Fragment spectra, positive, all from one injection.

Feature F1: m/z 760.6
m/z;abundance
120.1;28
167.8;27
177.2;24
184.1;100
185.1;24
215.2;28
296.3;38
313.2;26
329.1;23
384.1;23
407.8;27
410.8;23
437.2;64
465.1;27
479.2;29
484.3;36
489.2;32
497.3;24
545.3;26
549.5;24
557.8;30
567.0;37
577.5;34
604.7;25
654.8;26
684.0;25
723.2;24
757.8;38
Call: Best ion formula, uncertain: C42H83NO8P+. Elutes at 290 s.

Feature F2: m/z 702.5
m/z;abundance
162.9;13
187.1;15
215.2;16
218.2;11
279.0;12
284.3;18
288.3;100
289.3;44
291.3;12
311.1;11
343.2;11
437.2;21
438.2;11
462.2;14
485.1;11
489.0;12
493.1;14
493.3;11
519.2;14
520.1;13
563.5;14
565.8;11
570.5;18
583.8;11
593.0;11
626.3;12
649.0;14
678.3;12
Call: Best ion formula, uncertain: C38H73NO8P+. This scan alone may not settle the call. Elutes at 310 s.

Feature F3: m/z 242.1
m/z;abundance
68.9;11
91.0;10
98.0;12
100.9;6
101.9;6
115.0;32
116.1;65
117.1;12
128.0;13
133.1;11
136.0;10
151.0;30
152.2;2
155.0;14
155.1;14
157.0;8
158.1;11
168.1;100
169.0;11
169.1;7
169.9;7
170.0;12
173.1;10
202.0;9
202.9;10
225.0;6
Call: Best ion formula, uncertain: C13H21ClNO+. Elutes at 194 s.

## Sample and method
Source: Homo sapiens
Instrument: maXis
Study design: Longitudinal sputum samples from cystic fibrosis patients were analysed by LC-MS/MS to see how pulmonary exacerbations change the sputum metabolome. Samples come from several patients across clinical states (exacerbation, treatment, post-treatment, stable).
This injection: extract: ethyl acetate then methanol; clinical group: cystic fibrosis; material: sputum
Dataset: Old Sputum Longitudinal
MassIVE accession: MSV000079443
